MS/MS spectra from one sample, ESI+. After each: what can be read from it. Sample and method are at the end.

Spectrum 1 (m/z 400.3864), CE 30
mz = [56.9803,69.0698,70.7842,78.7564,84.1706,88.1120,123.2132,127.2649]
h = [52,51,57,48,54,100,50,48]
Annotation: Tentative composition C25H51O3+. What was isolated is the M+1 isotope of that ion. The spectrum may be mixed. RT = 447 s

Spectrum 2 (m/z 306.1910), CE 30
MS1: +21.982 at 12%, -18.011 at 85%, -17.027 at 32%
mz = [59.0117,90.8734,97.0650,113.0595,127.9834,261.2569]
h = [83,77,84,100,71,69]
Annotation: Tentative composition C14H28NO6+. This scan alone may not settle the call. RT = 449 s.
Peak formulas, by exact mass: 59.0117 = C2H3O2+; 97.0650 = C6H9O+; 113.0595 = C6H9O2+

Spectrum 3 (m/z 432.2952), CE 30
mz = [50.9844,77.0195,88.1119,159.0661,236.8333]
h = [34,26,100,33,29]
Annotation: Tentative composition C22H42NO7+. This scan alone may not settle the call. The spectrum may be mixed. RT = 449 s

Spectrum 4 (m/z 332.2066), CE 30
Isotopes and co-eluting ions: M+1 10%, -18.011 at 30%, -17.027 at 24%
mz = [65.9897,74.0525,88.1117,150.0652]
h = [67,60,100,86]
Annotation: Tentative composition C16H30NO6+. This scan alone may not settle the call. Some main peaks are unassigned, so the spectrum may be mixed. RT = 448 s

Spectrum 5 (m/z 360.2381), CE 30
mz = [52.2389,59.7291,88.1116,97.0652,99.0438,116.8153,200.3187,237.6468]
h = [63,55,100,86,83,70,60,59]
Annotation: Tentative composition C18H34NO6+. Some main peaks are unassigned, so the spectrum may be mixed. The spectrum may be mixed. RT = 449 s

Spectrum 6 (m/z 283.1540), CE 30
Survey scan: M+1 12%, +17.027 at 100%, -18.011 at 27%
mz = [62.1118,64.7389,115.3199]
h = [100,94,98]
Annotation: Tentative composition C15H23O5+. This scan alone may not settle the call. Some main peaks are unassigned, so the spectrum may be mixed. RT = 447 s

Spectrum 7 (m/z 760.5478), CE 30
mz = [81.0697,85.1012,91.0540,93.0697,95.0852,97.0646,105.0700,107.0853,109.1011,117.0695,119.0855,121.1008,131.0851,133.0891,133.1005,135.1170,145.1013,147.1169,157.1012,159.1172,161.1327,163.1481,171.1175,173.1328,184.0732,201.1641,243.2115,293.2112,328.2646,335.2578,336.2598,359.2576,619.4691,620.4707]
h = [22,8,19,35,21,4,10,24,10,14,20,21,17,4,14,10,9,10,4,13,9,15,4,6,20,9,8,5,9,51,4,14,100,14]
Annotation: Small ions: 163.1481 C12H19+, 147.1169 C11H15+, 145.1013 C11H13+, 135.1170 C10H15+, 133.1005 C10H13+, 131.0851 C10H11+, 121.1008 C9H13+, 119.0855 C9H11+, 117.0695 C9H9+, 109.1011 C8H13+, 107.0853 C8H11+, 105.0700 C8H9+, 95.0852 C7H11+, 93.0697 C7H9+, 91.0540 C7H7+, 85.1012 C6H13+, 81.0697 C6H9+. The spectrum may be mixed. RT = 448 s

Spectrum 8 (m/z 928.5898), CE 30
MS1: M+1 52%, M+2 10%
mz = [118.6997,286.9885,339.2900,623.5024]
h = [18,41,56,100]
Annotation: A weak lead: PI 40:6, C49H83O13P, [M+NH4]+. This scan alone may not settle the call. RT = 448 s.
Peak formulas, by exact mass: 623.5024 = C41H67O4+

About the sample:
Organism or sample type: Caenorhabditis elegans
MS platform: Thermo Orbitrap ID-X Tribrid
Time: day 1 adult
Method: positive mode lipidomics, C18
Genotype: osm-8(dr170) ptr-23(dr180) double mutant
Material: whole worms (day 1 adults)
Medium: NGM plates with OP50, 51 mM NaCl
This injection: sample source: C.Elegans tissue
Project: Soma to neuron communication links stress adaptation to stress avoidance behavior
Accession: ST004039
